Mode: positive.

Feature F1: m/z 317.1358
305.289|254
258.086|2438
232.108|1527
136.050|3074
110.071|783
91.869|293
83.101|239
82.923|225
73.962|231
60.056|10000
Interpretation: Ion formula probably C16H22NaO5+. This ion alone may not settle the call. (p = 0.70). Observed at 197 s.
Assigned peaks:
232.108 C12H17NaO3+•
258.086 C13H15NaO4+•

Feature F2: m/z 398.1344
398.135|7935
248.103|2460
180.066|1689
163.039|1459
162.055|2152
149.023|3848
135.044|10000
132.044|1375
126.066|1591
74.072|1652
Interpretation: Ion formula probably C20H20N3O6+. (p = 0.61). Observed at 233 s.
Assigned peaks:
126.066 C5H8N3O+
132.044 C8H6NO+
135.044 C8H7O2+
149.023 C8H5O3+
162.055 C9H8NO2+
163.039 C9H7O3+
180.066 C9H10NO3+
248.103 C12H14N3O3+
398.135 C20H20N3O6+ precursor

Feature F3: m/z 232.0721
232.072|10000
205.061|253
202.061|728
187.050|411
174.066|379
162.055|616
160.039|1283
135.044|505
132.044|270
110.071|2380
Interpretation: Precursor loses HCN to 205.061, CH2O to 202.061, CH3NO to 187.050. Candidate ion formulas, none certain: C11H10N3O3+, score 0.54. If right, neutral C11H9N3O3, [M+H]+. Under C11H10N3O3+: fragment formulas: 205.061 C10H9N2O3+, 202.061 C10H8N3O2+, 187.050 C10H7N2O2+, 174.066 C9H8N3O+, 162.055 C9H8NO2+, 160.039 C9H6NO2+, 135.044 C8H7O2+, 132.044 C8H6NO+. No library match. Observed at 157 s.

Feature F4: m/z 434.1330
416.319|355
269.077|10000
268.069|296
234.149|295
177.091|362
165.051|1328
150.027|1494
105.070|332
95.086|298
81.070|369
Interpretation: Ion formula probably C21H21N3NaO6+. This ion alone may not settle the call. (p = 0.56). Observed at 247 s.
Assigned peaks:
150.027 C4H5N3NaO2+
165.051 C4H9N2O5+
269.077 C11H13N2O6+

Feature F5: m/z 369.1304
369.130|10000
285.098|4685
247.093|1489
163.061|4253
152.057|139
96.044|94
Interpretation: Formula: undetermined. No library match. Observed at 193 s.

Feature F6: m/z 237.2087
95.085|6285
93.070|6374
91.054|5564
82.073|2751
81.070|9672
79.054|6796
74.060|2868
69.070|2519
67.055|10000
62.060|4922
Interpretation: Formula: undetermined. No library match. Observed at 291 s.

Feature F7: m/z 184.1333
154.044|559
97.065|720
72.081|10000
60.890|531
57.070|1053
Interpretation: Likely formula C10H17NO2 ([M+H]+, ion C10H18NO2+). (p = 0.81). Observed at 137 s.
Assigned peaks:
57.070 C4H9+
72.081 C4H10N+
97.065 C6H9O+

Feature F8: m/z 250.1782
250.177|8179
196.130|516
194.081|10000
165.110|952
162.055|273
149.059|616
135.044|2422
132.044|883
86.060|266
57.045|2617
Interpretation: Composition C13H25NNaO2+; not identified further. This ion alone may not settle the call. Observed at 158 s.

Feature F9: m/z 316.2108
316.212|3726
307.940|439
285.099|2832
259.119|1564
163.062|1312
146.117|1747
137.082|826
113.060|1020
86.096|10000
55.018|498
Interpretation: Likely formula C16H29NO5 ([M+H]+, ion C16H30NO5+). A better scan would help confirm this. (p = 0.74). Observed at 186 s.
Assigned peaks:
55.018 C3H3O+
86.096 C5H12N+
113.060 C6H9O2+
146.117 C7H16NO2+
316.212 C16H30NO5+ precursor
Chance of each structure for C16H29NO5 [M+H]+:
CC(C)CC(NC(=O)CCCCCCCCC(=O)O)C(=O)O (in silico) 0.08
CCC(C)C(NC(=O)CCCCCCCCC(=O)O)C(=O)O (in silico) 0.04
none of these 0.88

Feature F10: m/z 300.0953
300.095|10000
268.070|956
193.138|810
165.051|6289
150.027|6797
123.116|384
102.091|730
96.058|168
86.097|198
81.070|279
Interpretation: Ion formula probably C13H15N3NaO4+. (p = 0.71). Observed at 173 s.
Assigned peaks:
81.070 C6H9+
102.091 C5H12NO+
150.027 C4H5N3NaO2+
268.070 C12H11N3NaO3+
300.095 C13H15N3NaO4+ precursor

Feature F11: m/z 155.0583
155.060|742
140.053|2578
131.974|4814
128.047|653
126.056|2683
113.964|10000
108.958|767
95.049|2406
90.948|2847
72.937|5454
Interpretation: Small ions: 95.049 C6H7O+. Formula: undetermined. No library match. Observed at 263 s.

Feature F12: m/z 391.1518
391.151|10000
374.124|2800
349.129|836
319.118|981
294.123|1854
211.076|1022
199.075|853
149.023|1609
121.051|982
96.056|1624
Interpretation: Likely formula C20H18N6O3 ([M+H]+, ion C20H19N6O3+). (p = 0.93). Observed at 119 s.
Assigned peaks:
96.056 C4H6N3+
121.051 C5H5N4+
149.023 C8H5O3+
199.075 C13H11O2+
211.076 C14H11O2+
294.123 C15H14N6O+•
319.118 C18H15N4O2+
349.129 C19H17N4O3+
391.151 C20H19N6O3+ precursor

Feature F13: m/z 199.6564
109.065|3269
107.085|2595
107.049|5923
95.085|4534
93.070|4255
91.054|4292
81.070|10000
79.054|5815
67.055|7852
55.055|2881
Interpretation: Formula: undetermined. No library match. Observed at 229 s.

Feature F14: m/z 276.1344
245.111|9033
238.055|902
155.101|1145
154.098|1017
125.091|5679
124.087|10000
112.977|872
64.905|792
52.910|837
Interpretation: Composition C14H18N3O3+; not identified further. A better scan would help confirm this. Observed at 185 s.

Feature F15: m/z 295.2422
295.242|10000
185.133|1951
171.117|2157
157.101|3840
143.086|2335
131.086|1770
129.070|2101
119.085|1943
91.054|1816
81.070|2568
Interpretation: Ion formula probably C22H31+. (p = 0.82). Observed at 257 s.
Assigned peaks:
81.070 C6H9+
91.054 C7H7+
119.085 C9H11+
129.070 C10H9+
131.086 C10H11+
143.086 C11H11+
157.101 C12H13+
171.117 C13H15+
185.133 C14H17+
295.242 C22H31+ precursor

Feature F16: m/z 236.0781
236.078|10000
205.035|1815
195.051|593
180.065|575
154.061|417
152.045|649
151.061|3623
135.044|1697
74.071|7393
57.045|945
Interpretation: Likely formula C9H9N5O3 ([M+H]+, ion C9H10N5O3+). A better scan would help confirm this. (p = 0.84). Observed at 137 s.
Assigned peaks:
57.045 C2H5N2+
151.061 C6H7N4O+
152.045 C6H6N3O2+
154.061 C6H8N3O2+
195.051 C7H7N4O3+
205.035 C8H5N4O3+
236.078 C9H10N5O3+ precursor

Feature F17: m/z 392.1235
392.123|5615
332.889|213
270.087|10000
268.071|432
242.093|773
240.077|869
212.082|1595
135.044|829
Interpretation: Candidate ion formulas, none certain: C21H18N3O5+, score 0.08. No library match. Observed at 271 s.

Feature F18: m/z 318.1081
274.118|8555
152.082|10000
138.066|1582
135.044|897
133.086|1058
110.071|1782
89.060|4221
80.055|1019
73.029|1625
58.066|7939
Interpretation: Precursor loses CO2 to 274.118. Candidate ion formulas, none certain: C15H16N3O5+, score 0.87. If right, neutral C15H15N3O5, [M+H]+. Under C15H16N3O5+: main product ions: 274.118 C14H16N3O3+, 152.082 C7H10N3O+, 138.066 C6H8N3O+, 135.044 C8H7O2+, 110.071 C5H8N3+, 89.060 C4H9O2+, 73.029 C3H5O2+, 58.066 C3H8N+. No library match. Observed at 186 s.

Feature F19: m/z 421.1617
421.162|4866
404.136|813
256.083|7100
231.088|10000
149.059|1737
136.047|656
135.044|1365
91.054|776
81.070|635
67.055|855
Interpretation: Ion formula probably C21H21N6O4+. (p = 0.55). Observed at 271 s.
Assigned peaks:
67.055 C5H7+
81.070 C6H9+
91.054 C7H7+
135.044 C8H7O2+
149.059 C9H9O2+
231.088 C11H11N4O2+
256.083 C12H10N5O2+
404.136 C21H18N5O4+
421.162 C21H21N6O4+ precursor

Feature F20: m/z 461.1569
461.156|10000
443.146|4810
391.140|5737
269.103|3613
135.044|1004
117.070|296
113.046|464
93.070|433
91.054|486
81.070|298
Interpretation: Precursor loses H2O to 443.146. Small ions: 117.070 C9H9+, 93.070 C7H9+, 91.054 C7H7+, 81.070 C6H9+. Formula: undetermined. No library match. Observed at 271 s.

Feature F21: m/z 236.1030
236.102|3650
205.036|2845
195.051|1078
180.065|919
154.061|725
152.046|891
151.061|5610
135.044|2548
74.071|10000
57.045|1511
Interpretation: Small ions: 154.061 C6H8N3O2+, 152.046 C6H6N3O2+, 74.071 C2H8N3+, 57.045 C2H5N2+. Formula: undetermined. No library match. Observed at 145 s.

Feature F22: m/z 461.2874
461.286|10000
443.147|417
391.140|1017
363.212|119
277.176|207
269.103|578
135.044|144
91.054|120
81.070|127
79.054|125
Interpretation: Ion formula probably C25H42NaO6+. This ion alone may not settle the call. Observed at 283 s.

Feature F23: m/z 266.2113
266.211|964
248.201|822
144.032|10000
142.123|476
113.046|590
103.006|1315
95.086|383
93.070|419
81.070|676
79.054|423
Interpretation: Composition C16H28NO2+; not identified further. A better scan would help confirm this. Some main peaks are unassigned, so the spectrum may be mixed. Observed at 200 s.

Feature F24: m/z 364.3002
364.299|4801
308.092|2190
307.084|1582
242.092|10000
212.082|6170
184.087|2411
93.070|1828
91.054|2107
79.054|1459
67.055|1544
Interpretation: Small ions: 93.070 C7H9+, 91.054 C7H7+, 79.054 C6H7+, 67.055 C5H7+. Formula: undetermined. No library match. Observed at 221 s.

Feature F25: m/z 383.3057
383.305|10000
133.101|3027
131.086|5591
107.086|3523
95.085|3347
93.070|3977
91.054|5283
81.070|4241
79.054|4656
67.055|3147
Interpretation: Ion formula probably C25H39N2O+. (p = 0.60). Observed at 279 s.
Assigned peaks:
67.055 C5H7+
79.054 C6H7+
81.070 C6H9+
91.054 C7H7+
93.070 C7H9+
95.085 C7H11+
107.086 C8H11+
131.086 C10H11+
133.101 C10H13+
383.305 C25H39N2O+ precursor

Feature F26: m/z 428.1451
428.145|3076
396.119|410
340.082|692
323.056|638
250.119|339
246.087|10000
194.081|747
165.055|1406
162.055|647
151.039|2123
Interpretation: Ion formula probably C21H22N3O7+. (p = 0.55). Observed at 173 s.
Assigned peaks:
151.039 C8H7O3+
162.055 C9H8NO2+
165.055 C9H9O3+
194.081 C10H12NO3+
246.087 C12H12N3O3+
323.056 C18H11O6+
340.082 C18H14NO6+
396.119 C20H18N3O6+
428.145 C21H22N3O7+ precursor

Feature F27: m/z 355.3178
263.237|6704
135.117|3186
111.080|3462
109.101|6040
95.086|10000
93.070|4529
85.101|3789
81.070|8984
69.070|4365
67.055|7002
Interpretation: Ion formula probably C22H43O3+. (p = 0.72). Observed at 262 s.
Assigned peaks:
67.055 C5H7+
69.070 C5H9+
81.070 C6H9+
85.101 C6H13+
93.070 C7H9+
95.086 C7H11+
109.101 C8H13+
111.080 C7H11O+
135.117 C10H15+

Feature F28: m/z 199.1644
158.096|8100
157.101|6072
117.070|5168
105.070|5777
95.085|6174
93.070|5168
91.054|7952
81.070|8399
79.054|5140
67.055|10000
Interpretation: Formula: undetermined. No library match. Observed at 212 s.

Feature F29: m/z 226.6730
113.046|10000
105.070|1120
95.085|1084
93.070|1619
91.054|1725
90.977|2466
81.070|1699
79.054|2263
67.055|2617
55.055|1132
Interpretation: Formula: undetermined. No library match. Observed at 284 s.

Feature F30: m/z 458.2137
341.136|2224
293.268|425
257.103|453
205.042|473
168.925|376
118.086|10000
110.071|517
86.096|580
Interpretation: Small ions: 118.086 C5H12NO2+, 110.071 C5H8N3+, 86.096 C5H12N+. Formula: undetermined. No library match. Observed at 197 s.

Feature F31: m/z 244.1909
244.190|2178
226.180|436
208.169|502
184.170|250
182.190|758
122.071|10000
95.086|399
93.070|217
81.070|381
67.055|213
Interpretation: Ion formula probably C13H26NO3+. Observed at 174 s.

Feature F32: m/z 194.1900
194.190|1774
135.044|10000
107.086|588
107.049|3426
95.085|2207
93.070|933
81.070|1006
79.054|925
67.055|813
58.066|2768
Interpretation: Likely formula C13H23N ([M+H]+, ion C13H24N+). Observed at 190 s.

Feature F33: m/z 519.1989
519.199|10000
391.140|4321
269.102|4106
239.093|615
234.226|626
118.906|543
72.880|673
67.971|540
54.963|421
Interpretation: Ion formula probably C25H36KO9+. This ion alone may not settle the call. Observed at 262 s.

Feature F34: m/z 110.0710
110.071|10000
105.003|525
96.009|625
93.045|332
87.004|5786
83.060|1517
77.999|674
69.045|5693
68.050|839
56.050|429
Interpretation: Ion formula probably C5H8N3+. (p = 0.76). Observed at 161 s.
Assigned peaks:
56.050 C3H6N+
68.050 C4H6N+
69.045 C3H5N2+
83.060 C4H7N2+
93.045 C5H5N2+
110.071 C5H8N3+ precursor

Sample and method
Source given for the study: environmental samples
Acquired on: Q Exactive
Sample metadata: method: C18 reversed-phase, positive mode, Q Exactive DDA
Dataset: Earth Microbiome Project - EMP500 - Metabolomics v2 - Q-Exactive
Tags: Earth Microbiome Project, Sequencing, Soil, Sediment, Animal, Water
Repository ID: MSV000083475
